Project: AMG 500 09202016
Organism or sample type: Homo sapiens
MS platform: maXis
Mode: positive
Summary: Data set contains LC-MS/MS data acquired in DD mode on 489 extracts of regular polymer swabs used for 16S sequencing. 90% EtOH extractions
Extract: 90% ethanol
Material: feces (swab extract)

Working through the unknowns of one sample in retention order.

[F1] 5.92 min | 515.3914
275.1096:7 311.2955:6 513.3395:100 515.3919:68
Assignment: The ion is C27H56NaO7+. Another ion of the same compound would help confirm this. Some main peaks are unassigned, so the spectrum may be mixed.

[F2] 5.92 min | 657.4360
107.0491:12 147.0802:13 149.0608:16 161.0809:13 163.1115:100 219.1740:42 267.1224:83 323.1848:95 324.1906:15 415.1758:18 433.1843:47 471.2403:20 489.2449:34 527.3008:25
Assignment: [M+H]+ of C39H60O8; best candidate, uncertain: CC(C)(C)c1cc(CCC(=O)OCC(CO)(CO)COC(=O)CCc2cc(C(C)(C)C)c(O)c(C(C)(C)C)c2)cc(C(C)(C)C)c1O. Class: Benzene and substituted derivatives. (p = 0.63).
Annotated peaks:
m/z 107.0491 C7H7O+
m/z 147.0802 C10H11O+
m/z 161.0809 C7H13O4+
m/z 163.1115 C11H15O+
m/z 219.1740 C15H23O+
m/z 267.1224 C14H19O5+
m/z 323.1848 C18H27O5+
m/z 415.1758 C23H27O7+
m/z 433.1843 C23H29O8+
m/z 489.2449 C27H37O8+
m/z 527.3008 C31H43O7+
Structure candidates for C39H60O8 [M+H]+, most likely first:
CC(C)(C)c1cc(CCC(=O)OCC(CO)(CO)COC(=O)CCc2cc(C(C)(C)C)c(O)c(C(C)(C)C)c2)cc(C(C)(C)C)c1O: 63%
CC(C)(C)c1cc(CCC(=O)OCC(C)(COC(=O)CCc2cc(C(C)(C)C)c(O)c(C(C)(C)C)c2)C(O)O)cc(C(C)(C)C)c1O: 7%
not listed: 30%

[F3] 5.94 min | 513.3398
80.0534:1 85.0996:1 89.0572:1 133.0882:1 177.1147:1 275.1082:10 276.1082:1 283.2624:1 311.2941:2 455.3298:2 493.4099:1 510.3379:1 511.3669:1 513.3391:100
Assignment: [M+Na]+ of C26H50O8; a weak lead is CCCCCCCCCCCCCCCC(=O)OCCOCCOCCOCCOCC(=O)O or something close to it. A better scan would help confirm this. (p = 0.69).
Annotated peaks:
m/z 275.1082 C10H20NaO7+
m/z 283.2624 C18H35O2+
m/z 311.2941 C20H39O2+
m/z 513.3391 C26H50NaO8+ precursor
Structure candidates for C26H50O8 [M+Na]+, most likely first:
CCCCCCCCCCCCCCCC(=O)OCCOCCOCCOCCOCC(=O)O: 69%
not listed: 31%
